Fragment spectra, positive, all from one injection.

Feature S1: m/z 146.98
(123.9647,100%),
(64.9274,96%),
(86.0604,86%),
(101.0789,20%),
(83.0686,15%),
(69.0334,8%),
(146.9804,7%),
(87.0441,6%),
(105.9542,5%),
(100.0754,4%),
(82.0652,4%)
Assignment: Reads as inorganic or metal-containing ion. A better scan would help confirm this. Estimated probability 0.78. RT = 10.6 min

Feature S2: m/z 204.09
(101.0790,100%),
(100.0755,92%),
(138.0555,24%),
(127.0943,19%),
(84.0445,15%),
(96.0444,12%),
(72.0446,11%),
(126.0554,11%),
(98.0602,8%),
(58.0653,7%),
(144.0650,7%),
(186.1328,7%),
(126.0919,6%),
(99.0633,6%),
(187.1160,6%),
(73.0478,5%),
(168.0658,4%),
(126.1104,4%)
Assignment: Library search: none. Formula: undetermined. Small ions: 100.0755 C5H10NO+, 98.0602 C5H8NO+, 96.0444 C5H6NO+, 84.0445 C4H6NO+, 72.0446 C3H6NO+, 58.0653 C3H8N+. Possible markers: 84.0445 (glutamate or glutamine fragment). RT = 10.6 min

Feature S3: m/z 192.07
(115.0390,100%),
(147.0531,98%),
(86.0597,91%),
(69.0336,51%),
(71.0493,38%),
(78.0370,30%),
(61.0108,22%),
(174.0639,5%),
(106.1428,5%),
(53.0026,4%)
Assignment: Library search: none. Formula: undetermined. Small ions: 115.0390 C5H7O3+, 86.0597 C4H8NO+, 71.0493 C4H7O+, 69.0336 C4H5O+. RT = 10.6 min

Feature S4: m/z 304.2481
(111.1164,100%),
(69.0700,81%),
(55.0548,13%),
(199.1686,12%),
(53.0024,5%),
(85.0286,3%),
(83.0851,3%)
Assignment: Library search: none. Formula: undetermined. Small ions: 111.1164 C8H15+, 69.0700 C5H9+. RT = 10.6 min

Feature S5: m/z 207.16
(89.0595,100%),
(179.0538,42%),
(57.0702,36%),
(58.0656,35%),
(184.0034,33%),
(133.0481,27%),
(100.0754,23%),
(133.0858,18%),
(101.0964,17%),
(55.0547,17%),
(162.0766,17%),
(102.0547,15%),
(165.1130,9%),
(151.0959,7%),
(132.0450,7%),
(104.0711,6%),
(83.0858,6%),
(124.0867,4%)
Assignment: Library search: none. Formula: undetermined. Small ions: 165.1130 C8H13N4+, 133.0858 C6H13O3+, 101.0964 C6H13O+, 89.0595 C4H9O2+, 58.0656 C3H8N+, 57.0702 C4H9+. Possible markers: 133.0858 (polyethylene glycol unit), 89.0595 (polyethylene glycol unit). RT = 10.6 min

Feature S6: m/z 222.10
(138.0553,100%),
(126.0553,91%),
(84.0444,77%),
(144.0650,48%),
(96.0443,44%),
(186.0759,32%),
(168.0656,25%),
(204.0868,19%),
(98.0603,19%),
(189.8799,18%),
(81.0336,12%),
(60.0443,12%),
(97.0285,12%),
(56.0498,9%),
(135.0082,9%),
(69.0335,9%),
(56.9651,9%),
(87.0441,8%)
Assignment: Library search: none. Formula: undetermined. Small ions: 168.0656 C8H10NO3+, 98.0603 C5H8NO+, 87.0441 C4H7O2+, 84.0444 C4H6NO+, 69.0335 C4H5O+, 60.0443 C2H6NO+, 56.0498 C3H6N+. Possible markers: 84.0444 (glutamate or glutamine fragment). RT = 10.6 min

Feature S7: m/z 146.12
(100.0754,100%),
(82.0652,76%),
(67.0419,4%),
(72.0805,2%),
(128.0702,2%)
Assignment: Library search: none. Formula: undetermined. RT = 10.6 min

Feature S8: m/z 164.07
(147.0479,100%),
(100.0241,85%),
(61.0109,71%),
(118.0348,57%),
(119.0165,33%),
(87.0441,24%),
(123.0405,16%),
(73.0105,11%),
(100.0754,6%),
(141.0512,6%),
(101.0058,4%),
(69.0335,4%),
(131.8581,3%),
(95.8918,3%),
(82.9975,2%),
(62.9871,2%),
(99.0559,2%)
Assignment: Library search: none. Formula: undetermined. Small ions: 100.0754 C5H10NO+, 87.0441 C4H7O2+. RT = 10.7 min

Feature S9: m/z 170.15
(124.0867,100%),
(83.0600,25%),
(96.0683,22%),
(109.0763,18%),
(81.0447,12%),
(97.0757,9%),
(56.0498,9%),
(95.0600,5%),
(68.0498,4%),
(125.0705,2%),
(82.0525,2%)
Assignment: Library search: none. Formula: undetermined. RT = 10.7 min

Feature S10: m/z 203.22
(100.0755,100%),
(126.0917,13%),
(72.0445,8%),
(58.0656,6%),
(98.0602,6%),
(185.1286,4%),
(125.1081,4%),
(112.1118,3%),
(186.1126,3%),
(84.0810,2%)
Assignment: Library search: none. Formula: undetermined. RT = 10.7 min

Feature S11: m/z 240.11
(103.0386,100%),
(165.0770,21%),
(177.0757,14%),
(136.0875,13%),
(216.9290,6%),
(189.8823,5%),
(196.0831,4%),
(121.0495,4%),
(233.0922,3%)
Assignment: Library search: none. Formula: undetermined. Small ions: 103.0386 C4H7O3+. RT = 10.7 min

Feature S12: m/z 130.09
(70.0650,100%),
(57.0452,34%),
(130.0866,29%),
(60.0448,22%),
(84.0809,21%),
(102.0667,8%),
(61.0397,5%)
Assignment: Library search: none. Formula: undetermined. RT = 10.7 min

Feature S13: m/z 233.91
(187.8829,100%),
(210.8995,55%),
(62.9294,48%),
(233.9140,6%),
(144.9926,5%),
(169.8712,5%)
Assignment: Reads as inorganic or metal-containing ion. Estimated probability 0.80. RT = 10.7 min

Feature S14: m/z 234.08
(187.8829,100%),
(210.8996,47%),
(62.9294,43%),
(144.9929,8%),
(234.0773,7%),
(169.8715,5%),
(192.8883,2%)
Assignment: Reads as inorganic or metal-containing ion. Estimated probability 0.80. RT = 10.7 min

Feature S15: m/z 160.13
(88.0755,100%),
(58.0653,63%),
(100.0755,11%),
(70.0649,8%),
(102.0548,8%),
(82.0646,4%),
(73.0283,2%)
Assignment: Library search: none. Formula: undetermined. Small ions: 100.0755 C5H10NO+, 88.0755 C4H10NO+. RT = 10.7 min

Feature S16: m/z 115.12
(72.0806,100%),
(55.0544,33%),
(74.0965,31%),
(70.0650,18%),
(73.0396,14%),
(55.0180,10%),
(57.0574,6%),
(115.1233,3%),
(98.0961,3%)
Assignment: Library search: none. Formula: undetermined. RT = 10.8 min

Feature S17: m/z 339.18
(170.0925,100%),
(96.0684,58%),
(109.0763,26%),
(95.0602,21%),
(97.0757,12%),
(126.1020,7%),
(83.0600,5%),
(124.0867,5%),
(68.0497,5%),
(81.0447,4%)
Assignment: The ion at 170.0925 would be the monomer if this is a proton-bound dimer. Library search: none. Formula: undetermined. Small ions: 170.0925 C7H12N3O2+, 124.0867 C6H10N3+, 109.0763 C6H9N2+, 97.0757 C5H9N2+, 95.0602 C5H7N2+, 83.0600 C4H7N2+, 68.0497 C4H6N+. RT = 10.8 min

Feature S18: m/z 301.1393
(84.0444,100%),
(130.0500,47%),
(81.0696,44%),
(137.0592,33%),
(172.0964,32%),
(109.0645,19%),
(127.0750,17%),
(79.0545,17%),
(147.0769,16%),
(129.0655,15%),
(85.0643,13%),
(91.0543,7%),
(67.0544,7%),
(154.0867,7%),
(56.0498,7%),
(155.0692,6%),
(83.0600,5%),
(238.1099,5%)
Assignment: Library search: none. Formula: undetermined. Small ions: 172.0964 C8H14NO3+, 154.0867 C8H12NO2+, 147.0769 C5H11N2O3+, 130.0500 C5H8NO3+, 129.0655 C5H9N2O2+, 127.0750 C7H11O2+, 109.0645 C7H9O+, 91.0543 C7H7+, 84.0444 C4H6NO+, 83.0600 C4H7N2+, 81.0696 C6H9+, 79.0545 C6H7+, 67.0544 C5H7+, 56.0498 C3H6N+. Possible markers: 84.0444 (glutamate or glutamine fragment). RT = 10.8 min

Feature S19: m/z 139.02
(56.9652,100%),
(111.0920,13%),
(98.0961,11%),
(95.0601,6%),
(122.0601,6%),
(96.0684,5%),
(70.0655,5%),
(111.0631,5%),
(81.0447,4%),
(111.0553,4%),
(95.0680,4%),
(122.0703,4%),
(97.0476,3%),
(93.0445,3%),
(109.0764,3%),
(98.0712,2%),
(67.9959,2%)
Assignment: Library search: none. Formula: undetermined. RT = 10.8 min

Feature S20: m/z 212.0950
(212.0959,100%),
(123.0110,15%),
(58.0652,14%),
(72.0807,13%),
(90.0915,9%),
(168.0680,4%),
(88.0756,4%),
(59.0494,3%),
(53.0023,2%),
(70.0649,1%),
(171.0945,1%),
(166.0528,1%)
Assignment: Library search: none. Formula: undetermined. Small ions: 90.0915 C4H12NO+, 88.0756 C4H10NO+, 72.0807 C4H10N+, 59.0494 C3H7O+, 58.0652 C3H8N+. RT = 10.8 min

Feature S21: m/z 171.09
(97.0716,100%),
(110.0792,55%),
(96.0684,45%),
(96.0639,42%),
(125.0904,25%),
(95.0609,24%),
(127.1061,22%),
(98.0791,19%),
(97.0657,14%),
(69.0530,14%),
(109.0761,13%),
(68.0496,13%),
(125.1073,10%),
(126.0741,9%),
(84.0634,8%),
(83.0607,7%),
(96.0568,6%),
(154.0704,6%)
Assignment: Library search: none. Formula: undetermined. Small ions: 109.0761 C6H9N2+, 95.0609 C5H7N2+, 83.0607 C4H7N2+, 68.0496 C4H6N+. RT = 10.8 min

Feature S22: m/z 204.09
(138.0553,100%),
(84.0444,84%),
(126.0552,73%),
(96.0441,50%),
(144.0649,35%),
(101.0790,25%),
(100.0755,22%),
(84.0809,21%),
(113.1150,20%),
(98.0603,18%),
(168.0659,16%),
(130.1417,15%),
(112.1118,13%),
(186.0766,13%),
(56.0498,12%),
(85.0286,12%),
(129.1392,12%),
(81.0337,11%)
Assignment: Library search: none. Formula: undetermined. Small ions: 138.0553 C7H8NO2+, 112.1118 C7H14N+, 100.0755 C5H10NO+, 98.0603 C5H8NO+, 96.0441 C5H6NO+, 84.0809 C5H10N+, 84.0444 C4H6NO+, 81.0337 C5H5O+, 56.0498 C3H6N+. Possible markers: 84.0809 (lysine or pipecolate immonium), 84.0444 (glutamate or glutamine fragment). RT = 10.9 min

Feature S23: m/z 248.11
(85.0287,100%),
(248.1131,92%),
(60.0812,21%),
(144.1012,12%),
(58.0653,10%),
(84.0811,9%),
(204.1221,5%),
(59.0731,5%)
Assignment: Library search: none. Formula: undetermined. Small ions: 84.0811 C5H10N+, 60.0812 C3H10N+, 58.0653 C3H8N+. RT = 10.9 min

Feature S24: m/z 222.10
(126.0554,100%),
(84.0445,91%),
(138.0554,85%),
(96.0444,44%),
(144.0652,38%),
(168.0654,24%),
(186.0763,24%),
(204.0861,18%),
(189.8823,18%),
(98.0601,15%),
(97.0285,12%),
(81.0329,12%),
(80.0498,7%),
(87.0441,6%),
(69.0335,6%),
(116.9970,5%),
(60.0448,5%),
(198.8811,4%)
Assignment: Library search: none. Formula: undetermined. Small ions: 168.0654 C8H10NO3+, 98.0601 C5H8NO+, 87.0441 C4H7O2+, 84.0445 C4H6NO+, 80.0498 C5H6N+, 69.0335 C4H5O+. Possible markers: 84.0445 (glutamate or glutamine fragment). RT = 10.9 min

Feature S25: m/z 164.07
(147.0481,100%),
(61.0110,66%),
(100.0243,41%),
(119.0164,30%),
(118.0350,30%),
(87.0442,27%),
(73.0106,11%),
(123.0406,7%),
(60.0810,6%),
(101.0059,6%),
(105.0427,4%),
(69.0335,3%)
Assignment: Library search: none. Formula: undetermined. Small ions: 87.0442 C4H7O2+, 60.0810 C3H10N+. RT = 10.9 min

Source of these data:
Source: Homo sapiens
Acquired on: Q Exactive
Study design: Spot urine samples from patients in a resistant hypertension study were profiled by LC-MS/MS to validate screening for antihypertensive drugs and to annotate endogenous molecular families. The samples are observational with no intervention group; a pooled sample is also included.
Run details: smoking: NonSmoker; material: urine; method: pHILIC, Q Exactive, positive mode MS/MS; extract: chloroform/methanol/water (1:3:1); clinical group: resistant hypertension patients
Title: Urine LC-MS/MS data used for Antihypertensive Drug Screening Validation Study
